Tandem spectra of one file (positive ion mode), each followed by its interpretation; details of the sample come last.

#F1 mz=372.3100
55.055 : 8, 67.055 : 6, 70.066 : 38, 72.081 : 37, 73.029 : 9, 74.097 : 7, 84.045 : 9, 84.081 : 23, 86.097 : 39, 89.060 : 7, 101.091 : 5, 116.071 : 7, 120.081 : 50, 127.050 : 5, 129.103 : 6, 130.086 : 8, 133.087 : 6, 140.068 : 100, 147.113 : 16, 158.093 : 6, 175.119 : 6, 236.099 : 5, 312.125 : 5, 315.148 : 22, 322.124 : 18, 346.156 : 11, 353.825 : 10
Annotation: Tentative composition C21H42NO4+. A better scan would help confirm this. Estimated probability 0.72. Elutes at 3.2 min.
Fragment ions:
- 130.086 C6H12NO2+
- 120.081 C8H10N+
- 116.071 C5H10NO2+
- 86.097 C5H12N+
- 84.081 C5H10N+
- 84.045 C4H6NO+
- 74.097 C4H12N+
- 73.029 C3H5O2+
- 72.081 C4H10N+
- 70.066 C4H8N+
- 67.055 C5H7+
- 55.055 C4H7+

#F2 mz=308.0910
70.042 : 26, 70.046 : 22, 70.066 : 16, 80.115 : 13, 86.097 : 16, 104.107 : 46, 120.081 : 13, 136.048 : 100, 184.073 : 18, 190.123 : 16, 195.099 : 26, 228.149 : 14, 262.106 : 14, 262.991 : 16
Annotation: Tentative composition C17H11N5Na+. A better scan would help confirm this. Elutes at 3.2 min.

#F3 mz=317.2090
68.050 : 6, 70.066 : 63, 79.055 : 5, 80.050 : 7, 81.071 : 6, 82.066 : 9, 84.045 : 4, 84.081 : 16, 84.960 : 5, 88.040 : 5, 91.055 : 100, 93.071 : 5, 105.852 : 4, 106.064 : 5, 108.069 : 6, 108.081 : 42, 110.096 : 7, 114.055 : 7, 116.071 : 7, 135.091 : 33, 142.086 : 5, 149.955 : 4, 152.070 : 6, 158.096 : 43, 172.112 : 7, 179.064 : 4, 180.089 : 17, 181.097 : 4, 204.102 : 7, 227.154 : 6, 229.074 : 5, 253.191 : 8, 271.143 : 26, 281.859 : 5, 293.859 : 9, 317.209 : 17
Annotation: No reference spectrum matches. No formula scored well. By mass alone: 116.071 C5H10NO2+, 91.055 C7H7+, 88.040 C3H6NO2+, 84.081 C5H10N+, 82.066 C5H8N+, 81.071 C6H9+, 80.050 C5H6N+, 79.055 C6H7+, 70.066 C4H8N+, 68.050 C4H6N+. Possible markers: 91.055 (benzyl or tropylium), 84.081 (lysine or pipecolate immonium), 70.066 (proline immonium). Elutes at 3.2 min.

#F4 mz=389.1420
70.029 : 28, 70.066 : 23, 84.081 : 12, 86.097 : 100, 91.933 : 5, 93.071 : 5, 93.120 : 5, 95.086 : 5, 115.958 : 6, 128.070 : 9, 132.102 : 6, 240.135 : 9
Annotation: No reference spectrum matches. No formula scored well. By mass alone: 95.086 C7H11+, 86.097 C5H12N+, 84.081 C5H10N+, 70.066 C4H8N+, 70.029 C3H4NO+. Possible markers: 86.097 (leucine or isoleucine immonium), 70.066 (proline immonium). Elutes at 3.2 min.

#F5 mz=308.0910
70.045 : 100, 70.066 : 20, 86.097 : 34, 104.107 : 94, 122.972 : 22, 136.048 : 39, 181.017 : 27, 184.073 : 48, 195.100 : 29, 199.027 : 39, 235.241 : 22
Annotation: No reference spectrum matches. No formula scored well. By mass alone: 104.107 C5H14NO+, 86.097 C5H12N+, 70.066 C4H8N+. Possible markers: 104.107 (choline), 70.066 (proline immonium). Elutes at 3.2 min.

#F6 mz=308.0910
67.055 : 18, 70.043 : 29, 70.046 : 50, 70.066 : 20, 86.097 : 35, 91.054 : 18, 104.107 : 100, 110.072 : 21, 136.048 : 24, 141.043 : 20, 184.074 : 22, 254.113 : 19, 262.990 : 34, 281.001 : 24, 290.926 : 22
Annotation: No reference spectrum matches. No formula scored well. By mass alone: 104.107 C5H14NO+, 91.054 C7H7+, 86.097 C5H12N+, 70.066 C4H8N+, 67.055 C5H7+. Possible markers: 104.107 (choline), 91.054 (benzyl or tropylium), 70.066 (proline immonium). Elutes at 3.2 min.

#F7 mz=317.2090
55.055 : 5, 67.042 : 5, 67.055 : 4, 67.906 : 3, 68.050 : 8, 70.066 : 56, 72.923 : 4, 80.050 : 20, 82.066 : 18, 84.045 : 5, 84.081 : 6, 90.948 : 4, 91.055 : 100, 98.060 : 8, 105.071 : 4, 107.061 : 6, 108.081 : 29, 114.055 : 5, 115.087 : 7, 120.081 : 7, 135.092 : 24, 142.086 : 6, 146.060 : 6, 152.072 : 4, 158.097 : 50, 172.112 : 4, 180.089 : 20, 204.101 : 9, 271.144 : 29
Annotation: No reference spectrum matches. No formula scored well. By mass alone: 115.087 C5H11N2O+, 91.055 C7H7+, 84.081 C5H10N+, 84.045 C4H6NO+, 82.066 C5H8N+, 80.050 C5H6N+, 70.066 C4H8N+, 68.050 C4H6N+, 55.055 C4H7+. Possible markers: 91.055 (benzyl or tropylium), 70.066 (proline immonium). Elutes at 3.2 min.

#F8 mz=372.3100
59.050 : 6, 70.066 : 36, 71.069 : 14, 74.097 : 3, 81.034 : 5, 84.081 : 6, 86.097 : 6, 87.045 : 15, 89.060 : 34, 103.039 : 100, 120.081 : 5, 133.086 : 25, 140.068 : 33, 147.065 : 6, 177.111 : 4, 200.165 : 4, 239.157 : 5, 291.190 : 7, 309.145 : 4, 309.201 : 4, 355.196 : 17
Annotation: Tentative composition C21H42NO4+. A better scan would help confirm this. Estimated probability 0.72. Elutes at 3.1 min.
Fragment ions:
- 200.165 C11H22NO2+ loss of C10H20O2
- 147.065 C6H11O4+
- 120.081 C8H10N+
- 103.039 C4H7O3+
- 87.045 C4H7O2+
- 86.097 C5H12N+
- 84.081 C5H10N+
- 81.034 C5H5O+
- 70.066 C4H8N+
- 59.050 C3H7O+

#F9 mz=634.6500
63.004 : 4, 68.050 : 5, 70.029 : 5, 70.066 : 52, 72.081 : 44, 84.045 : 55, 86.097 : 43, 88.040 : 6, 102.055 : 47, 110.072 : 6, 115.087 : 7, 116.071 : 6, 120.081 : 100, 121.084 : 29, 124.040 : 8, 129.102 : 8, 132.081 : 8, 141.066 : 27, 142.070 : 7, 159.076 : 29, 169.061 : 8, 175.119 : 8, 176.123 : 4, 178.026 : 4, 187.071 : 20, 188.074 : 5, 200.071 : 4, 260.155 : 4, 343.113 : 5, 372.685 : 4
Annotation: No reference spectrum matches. Formula candidates: C42H84NO2+ (score 0.36, explains 63%). By mass alone: 120.081 C8H10N+, 116.071 C5H10NO2+, 115.087 C5H11N2O+, 102.055 C4H8NO2+, 88.040 C3H6NO2+, 86.097 C5H12N+, 84.045 C4H6NO+, 72.081 C4H10N+, 70.066 C4H8N+. Possible markers: 120.081 (phenylalanine immonium), 86.097 (leucine or isoleucine immonium), 84.045 (glutamate or glutamine fragment). Elutes at 3.2 min.

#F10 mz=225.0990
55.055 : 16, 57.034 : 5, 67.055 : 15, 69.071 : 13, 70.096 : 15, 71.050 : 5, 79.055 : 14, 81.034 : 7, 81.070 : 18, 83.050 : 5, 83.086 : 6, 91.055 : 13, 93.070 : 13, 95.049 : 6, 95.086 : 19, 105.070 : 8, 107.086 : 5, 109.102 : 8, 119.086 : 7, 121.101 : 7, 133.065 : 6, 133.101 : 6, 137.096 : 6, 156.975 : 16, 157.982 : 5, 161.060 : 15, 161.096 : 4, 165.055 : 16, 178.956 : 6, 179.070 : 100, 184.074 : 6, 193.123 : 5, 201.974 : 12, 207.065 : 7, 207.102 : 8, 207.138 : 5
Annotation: Probably not a sample metabolite as such: calcium adduct ion, CaC5H19N3O4+. Estimated probability 0.58. Elutes at 3.2 min.

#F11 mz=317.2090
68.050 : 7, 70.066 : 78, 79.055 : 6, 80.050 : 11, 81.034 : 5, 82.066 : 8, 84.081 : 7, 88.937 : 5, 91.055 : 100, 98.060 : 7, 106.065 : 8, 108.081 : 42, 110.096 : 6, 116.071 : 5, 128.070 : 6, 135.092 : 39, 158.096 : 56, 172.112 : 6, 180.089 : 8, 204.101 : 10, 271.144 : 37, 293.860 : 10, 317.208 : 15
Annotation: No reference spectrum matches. No formula scored well. By mass alone: 110.096 C7H12N+, 108.081 C7H10N+, 91.055 C7H7+, 84.081 C5H10N+, 82.066 C5H8N+, 80.050 C5H6N+, 79.055 C6H7+, 70.066 C4H8N+, 68.050 C4H6N+. Possible markers: 91.055 (benzyl or tropylium), 70.066 (proline immonium). Elutes at 3.2 min.

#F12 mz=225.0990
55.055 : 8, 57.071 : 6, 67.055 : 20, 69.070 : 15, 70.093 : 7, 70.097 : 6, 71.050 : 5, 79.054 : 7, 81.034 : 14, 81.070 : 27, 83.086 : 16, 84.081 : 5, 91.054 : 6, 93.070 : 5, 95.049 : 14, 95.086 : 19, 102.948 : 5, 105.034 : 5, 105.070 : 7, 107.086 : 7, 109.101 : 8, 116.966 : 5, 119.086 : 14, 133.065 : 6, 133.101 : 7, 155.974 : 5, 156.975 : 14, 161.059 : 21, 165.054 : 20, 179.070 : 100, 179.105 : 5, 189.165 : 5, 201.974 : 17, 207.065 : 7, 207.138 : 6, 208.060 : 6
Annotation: Probably not a sample metabolite as such: calcium adduct ion, CaC5H19N3O4+. Estimated probability 0.58. Elutes at 3.1 min.

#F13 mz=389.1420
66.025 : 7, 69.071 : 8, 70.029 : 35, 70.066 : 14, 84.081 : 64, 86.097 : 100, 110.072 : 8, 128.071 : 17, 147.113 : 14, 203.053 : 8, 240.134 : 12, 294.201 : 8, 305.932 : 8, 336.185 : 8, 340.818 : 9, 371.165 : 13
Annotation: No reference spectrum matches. No formula scored well. By mass alone: 86.097 C5H12N+, 84.081 C5H10N+, 70.066 C4H8N+, 70.029 C3H4NO+, 69.071 C5H9+. Possible markers: 86.097 (leucine or isoleucine immonium), 84.081 (lysine or pipecolate immonium). Elutes at 3.2 min.

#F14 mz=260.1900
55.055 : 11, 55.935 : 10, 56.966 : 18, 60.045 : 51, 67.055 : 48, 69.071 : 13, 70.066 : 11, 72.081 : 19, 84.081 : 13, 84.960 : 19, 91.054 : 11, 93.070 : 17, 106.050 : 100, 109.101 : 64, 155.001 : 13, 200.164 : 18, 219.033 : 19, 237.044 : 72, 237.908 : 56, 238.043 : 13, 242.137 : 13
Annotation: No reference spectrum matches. No formula scored well. By mass alone: 84.081 C5H10N+, 72.081 C4H10N+, 70.066 C4H8N+, 69.071 C5H9+, 67.055 C5H7+, 60.045 C2H6NO+, 55.055 C4H7+. Elutes at 3.2 min.

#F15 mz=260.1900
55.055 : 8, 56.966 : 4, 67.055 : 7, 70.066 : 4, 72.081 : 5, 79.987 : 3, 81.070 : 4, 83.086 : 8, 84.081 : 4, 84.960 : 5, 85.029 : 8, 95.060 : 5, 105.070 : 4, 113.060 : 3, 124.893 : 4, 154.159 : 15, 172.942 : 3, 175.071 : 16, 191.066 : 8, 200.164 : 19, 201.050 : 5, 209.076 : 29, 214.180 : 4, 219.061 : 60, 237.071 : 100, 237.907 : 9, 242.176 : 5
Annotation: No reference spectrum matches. No formula scored well. By mass alone: 154.159 C10H20N+, 83.086 C6H11+, 67.055 C5H7+, 55.055 C4H7+. Elutes at 3.3 min.

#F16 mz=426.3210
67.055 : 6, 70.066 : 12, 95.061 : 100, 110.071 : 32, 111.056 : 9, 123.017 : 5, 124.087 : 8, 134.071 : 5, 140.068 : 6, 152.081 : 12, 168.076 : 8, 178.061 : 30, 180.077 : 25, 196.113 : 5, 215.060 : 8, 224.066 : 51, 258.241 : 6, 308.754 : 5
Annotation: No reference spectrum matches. No formula scored well. By mass alone: 111.056 C5H7N2O+, 95.061 C5H7N2+, 70.066 C4H8N+, 67.055 C5H7+. Elutes at 3.1 min.

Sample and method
Species: Papio
Acquired on: Q Exactive
Preparation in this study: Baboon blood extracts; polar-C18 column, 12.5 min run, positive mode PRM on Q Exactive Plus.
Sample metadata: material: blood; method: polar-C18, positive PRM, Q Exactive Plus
Dataset: Massive UTEP BB Pos PRM 04192019
MassIVE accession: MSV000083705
